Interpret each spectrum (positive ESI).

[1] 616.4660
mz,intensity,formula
57.0340,11,C3H5O+
59.0496,100,C3H7O+
79.0543,5,C6H7+
81.0337,8,C5H5O+
81.0700,4,C6H9+
83.0493,6,C5H7O+
87.0443,3,
89.0598,6,C4H9O2+ (*COC(C)CO)
91.0542,4,C7H7+
95.0491,4,C6H7O+
95.0855,3,
97.0647,4,
99.0803,4,
115.0756,5,C6H11O2+
117.0910,39,C6H13O2+
131.0859,3,
133.0863,4,
175.1330,14,C9H19O3+
233.1749,4,C12H25O4+
447.3507,4,
Assignment: [M+NH4]+ of C30H62O11, probably PPG (10), CC(O)COC(C)COC(C)COC(C)COC(C)COC(C)COC(C)COC(C)COC(C)COC(C)CO. Likely class: Organooxygen compounds. (p = 0.78). Retention 313 s.
Candidates for C30H62O11 [M+NH4]+, with the chance of each: PPG (10), CC(O)COC(C)COC(C)COC(C)COC(C)COC(C)COC(C)COC(C)COC(C)COC(C)CO 0.78; CC(O)COC(C)COC(C)COC(C)COC(C)COCC(C)OCC(C)OCC(C)OCC(C)OCC(C)O 0.06; other 0.16

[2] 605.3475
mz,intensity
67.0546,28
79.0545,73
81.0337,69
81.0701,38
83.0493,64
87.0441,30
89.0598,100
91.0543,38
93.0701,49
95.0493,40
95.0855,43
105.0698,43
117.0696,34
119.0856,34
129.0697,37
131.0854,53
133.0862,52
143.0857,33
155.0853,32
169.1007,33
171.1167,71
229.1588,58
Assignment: Fragments with one fitting formula: 171.1167 C13H15+, 169.1007 C13H13+, 155.0853 C12H11+, 143.0857 C11H11+, 131.0854 C10H11+, 129.0697 C10H9+, 119.0856 C9H11+, 117.0696 C9H9+, 105.0698 C8H9+, 95.0855 C7H11+, 95.0493 C6H7O+, 93.0701 C7H9+, 91.0543 C7H7+, 89.0598 C4H9O2+, 87.0441 C4H7O2+, 83.0493 C5H7O+, 81.0701 C6H9+, 81.0337 C5H5O+, 79.0545 C6H7+, 67.0546 C5H7+. Possible markers: 91.0543 (benzyl or tropylium), 89.0598 (polyethylene glycol unit). Retention 305 s.

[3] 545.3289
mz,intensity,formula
55.0547,5,C4H7+
67.0546,3,C5H7+
73.0288,7,C3H5O2+
79.0544,13,C6H7+
81.0337,10,C5H5O+
81.0699,9,C6H9+
83.0493,11,C5H7O+
87.0442,9,C4H7O2+
89.0598,24,C4H9O2+
91.0545,6,C7H7+
93.0699,7,C7H9+
95.0493,3,C6H7O+
95.0855,5,C7H11+
99.0439,3,C5H7O2+
105.0700,6,C8H9+
119.0855,3,C9H11+
129.0699,6,C10H9+
131.0856,6,C10H11+
133.0859,10,
133.1011,3,
145.1010,3,C11H13+
545.3307,100,C26H50NaO10+ (precursor)
Assignment: Likely formula C26H50O10 ([M+Na]+, ion C26H50NaO10+). Another ion of the same compound would help confirm this. (p = 0.78). Retention 307 s.

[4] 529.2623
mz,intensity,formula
67.0546,25,C5H7+
79.0544,26,C6H7+
81.0702,23,C6H9+
83.0492,25,C5H7O+
89.0597,41,C4H9O2+
91.0543,39,C7H7+
93.0698,31,C7H9+
95.0492,64,C6H7O+
105.0696,26,C8H9+
117.0700,34,C9H9+
119.0857,26,C9H11+
129.0699,35,C10H9+
131.0855,38,C10H11+
143.0858,36,C11H11+
145.1012,25,C11H13+
155.0856,28,C12H11+
169.1015,35,C13H13+
171.1170,100,C13H15+
171.1380,25,C10H19O2+
183.1167,26,C14H15+
211.1480,42,C16H19+
229.1590,56,C16H21O+
Assignment: Likely formula C26H40O11 ([M+H]+, ion C26H41O11+). (p = 0.79). Retention 307 s.

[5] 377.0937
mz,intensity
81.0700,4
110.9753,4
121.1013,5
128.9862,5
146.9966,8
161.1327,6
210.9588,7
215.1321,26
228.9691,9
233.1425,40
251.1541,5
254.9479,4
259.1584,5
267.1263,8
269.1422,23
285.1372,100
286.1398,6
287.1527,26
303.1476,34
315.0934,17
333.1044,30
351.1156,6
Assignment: Probably not a sample metabolite as such: calcium adduct ion, CaC14H25O7S+. (p = 0.50). Retention 308 s.

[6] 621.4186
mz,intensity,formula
67.0546,15,C5H7+
79.0545,32,C6H7+
81.0336,38,C5H5O+
81.0702,16,C6H9+
83.0493,32,C5H7O+
87.0440,15,C4H7O2+
89.0597,46,C4H9O2+
91.0542,22,C7H7+
93.0699,15,C7H9+
95.0491,21,C6H7O+
95.0853,14,C7H11+
105.0697,19,C8H9+
107.0489,13,C7H7O+
117.0701,11,C9H9+
119.0857,10,C9H11+
129.0703,10,C10H9+
131.0852,15,C10H11+
133.0863,17,
149.0235,42,C8H5O3+
193.0494,25,C10H9O4+
251.0463,27,
621.4213,100,C30H62NaO11+ (precursor)
Assignment: Likely formula C30H62O11 ([M+Na]+, ion C30H62NaO11+). Likely class: Organooxygen compounds. Another ion of the same compound would help confirm this. (p = 0.83). Retention 312 s.

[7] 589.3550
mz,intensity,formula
55.0548,6,C4H7+
67.0546,9,C5H7+
73.0286,11,C3H5O2+
79.0545,14,C6H7+
81.0337,21,C5H5O+
81.0703,11,C6H9+
83.0492,18,C5H7O+
87.0443,9,C4H7O2+
89.0598,28,C4H9O2+
91.0544,10,C7H7+
93.0698,12,C7H9+
95.0494,12,C6H7O+
95.0855,11,C7H11+
105.0700,11,C8H9+
107.0494,6,C7H7O+
119.0859,8,C9H11+
129.0703,6,C10H9+
131.0858,10,C10H11+
133.0858,14,
133.1018,6,
157.1018,6,C12H13+
589.3571,100,C28H54NaO11+ (precursor)
Assignment: Best ion formula, uncertain: C28H54NaO11+. Another ion of the same compound would help confirm this. (p = 0.80). Retention 309 s.

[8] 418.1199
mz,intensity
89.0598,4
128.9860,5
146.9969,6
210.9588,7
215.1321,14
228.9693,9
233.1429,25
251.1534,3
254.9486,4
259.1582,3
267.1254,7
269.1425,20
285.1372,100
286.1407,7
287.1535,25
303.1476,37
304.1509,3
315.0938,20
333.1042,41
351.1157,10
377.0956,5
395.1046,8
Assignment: Reads as metal adduct ion. (p = 0.57). Retention 308 s.

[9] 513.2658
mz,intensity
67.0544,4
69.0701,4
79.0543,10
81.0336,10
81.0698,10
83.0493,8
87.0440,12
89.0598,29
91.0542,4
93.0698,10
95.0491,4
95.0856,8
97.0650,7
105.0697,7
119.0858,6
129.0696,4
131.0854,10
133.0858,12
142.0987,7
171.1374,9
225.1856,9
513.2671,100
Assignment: Fragments with one fitting formula: 131.0854 C10H11+, 129.0696 C10H9+, 119.0858 C9H11+, 105.0697 C8H9+, 97.0650 C6H9O+, 95.0856 C7H11+, 95.0491 C6H7O+, 93.0698 C7H9+, 91.0542 C7H7+, 89.0598 C4H9O2+, 87.0440 C4H7O2+, 83.0493 C5H7O+, 81.0698 C6H9+, 81.0336 C5H5O+, 79.0543 C6H7+, 69.0701 C5H9+, 67.0544 C5H7+. Possible markers: 89.0598 (polyethylene glycol unit). Tentative formulas, best first: C24H42NaO10+, score 0.23. Retention 304 s.

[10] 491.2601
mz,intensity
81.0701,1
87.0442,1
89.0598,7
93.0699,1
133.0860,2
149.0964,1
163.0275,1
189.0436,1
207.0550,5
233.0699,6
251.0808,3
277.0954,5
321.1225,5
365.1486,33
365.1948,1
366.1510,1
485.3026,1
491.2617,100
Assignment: Fragments with one fitting formula: 89.0598 C4H9O2+. Possible markers: 89.0598 (polyethylene glycol unit). Retention 314 s.

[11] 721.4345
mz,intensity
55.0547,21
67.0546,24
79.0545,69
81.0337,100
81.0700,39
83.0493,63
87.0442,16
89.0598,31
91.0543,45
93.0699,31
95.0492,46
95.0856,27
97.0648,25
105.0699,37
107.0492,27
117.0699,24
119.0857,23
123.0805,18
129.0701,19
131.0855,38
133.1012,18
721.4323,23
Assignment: Fragments with one fitting formula: 131.0855 C10H11+, 129.0701 C10H9+, 123.0805 C8H11O+, 119.0857 C9H11+, 117.0699 C9H9+, 107.0492 C7H7O+, 105.0699 C8H9+, 97.0648 C6H9O+, 95.0856 C7H11+, 95.0492 C6H7O+, 93.0699 C7H9+, 91.0543 C7H7+, 89.0598 C4H9O2+, 87.0442 C4H7O2+, 83.0493 C5H7O+, 81.0700 C6H9+, 81.0337 C5H5O+, 79.0545 C6H7+, 67.0546 C5H7+, 55.0547 C4H7+. Possible markers: 91.0543 (benzyl or tropylium), 89.0598 (polyethylene glycol unit). Tentative formulas, best first: C36H65O14+, score 0.24. Retention 309 s.

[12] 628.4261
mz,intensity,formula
55.0548,3,
57.0340,3,
67.0546,3,
79.0544,7,C6H7+
81.0337,10,C5H5O+
81.0701,6,C6H9+
83.0493,6,C5H7O+
87.0442,4,
89.0598,20,C4H9O2+
91.0543,5,C7H7+
93.0699,5,C7H9+
95.0492,6,C6H7O+
95.0856,7,C7H11+
97.0649,4,
105.0699,5,C8H9+
107.0857,4,
131.0858,5,C10H11+
133.0859,11,
241.1800,100,C14H25O3+
242.1835,7,
Assignment: Likely formula C30H58O12 ([M+NH4]+, ion C30H62NO12+). (p = 0.81). Retention 306 s.

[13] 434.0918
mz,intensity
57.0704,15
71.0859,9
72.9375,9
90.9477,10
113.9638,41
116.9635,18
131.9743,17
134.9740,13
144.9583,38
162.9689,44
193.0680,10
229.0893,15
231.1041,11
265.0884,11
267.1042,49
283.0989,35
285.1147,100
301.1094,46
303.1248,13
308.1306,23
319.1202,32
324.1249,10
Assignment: Probably not a sample metabolite as such: iron adduct ion, FeC16H28NO7S+. (p = 0.51). Retention 308 s.

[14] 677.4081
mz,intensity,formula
55.0548,22,C4H7+
67.0547,28,C5H7+
79.0545,68,C6H7+
81.0337,100,C5H5O+
81.0701,50,C6H9+
83.0493,66,C5H7O+
87.0442,24,C4H7O2+
89.0598,43,C4H9O2+
91.0542,46,C7H7+
93.0700,47,C7H9+
95.0492,48,C6H7O+
95.0855,40,C7H11+
97.0649,35,C6H9O+
105.0699,51,C8H9+
107.0494,24,C7H7O+
117.0699,27,C9H9+
119.0856,27,C9H11+
121.1013,20,C9H13+
123.0807,21,C8H11O+
129.0695,21,C10H9+
131.0856,54,C10H11+
677.4095,82,C32H62NaO13+ (precursor)
Assignment: Best ion formula, uncertain: C32H62NaO13+. Another ion of the same compound would help confirm this. (p = 0.76). Retention 310 s.

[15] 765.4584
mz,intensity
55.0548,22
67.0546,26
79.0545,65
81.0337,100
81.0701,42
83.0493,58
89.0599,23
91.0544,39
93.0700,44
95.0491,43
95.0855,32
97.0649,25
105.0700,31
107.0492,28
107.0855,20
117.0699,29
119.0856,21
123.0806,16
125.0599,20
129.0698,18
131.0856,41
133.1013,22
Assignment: Fragments with one fitting formula: 131.0856 C10H11+, 129.0698 C10H9+, 125.0599 C7H9O2+, 123.0806 C8H11O+, 119.0856 C9H11+, 117.0699 C9H9+, 107.0855 C8H11+, 107.0492 C7H7O+, 105.0700 C8H9+, 97.0649 C6H9O+, 95.0855 C7H11+, 95.0491 C6H7O+, 93.0700 C7H9+, 91.0544 C7H7+, 89.0599 C4H9O2+, 83.0493 C5H7O+, 81.0701 C6H9+, 81.0337 C5H5O+, 79.0545 C6H7+, 67.0546 C5H7+, 55.0548 C4H7+. Possible markers: 91.0544 (benzyl or tropylium), 89.0599 (polyethylene glycol unit). Retention 309 s.

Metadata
Sample origin: Homo sapiens
MS platform: Q Exactive
Preparation in this study: Swabs extracted with 100% water, 50% or 90% ethanol, or 50% or 90% methanol; C18 reversed-phase UHPLC, Q Exactive, positive mode LC-MS/MS.
Material: feces
Swab type: S1
Extract: 90% ethanol
Method: C18 RP-UHPLC Q Exactive positive
Dataset: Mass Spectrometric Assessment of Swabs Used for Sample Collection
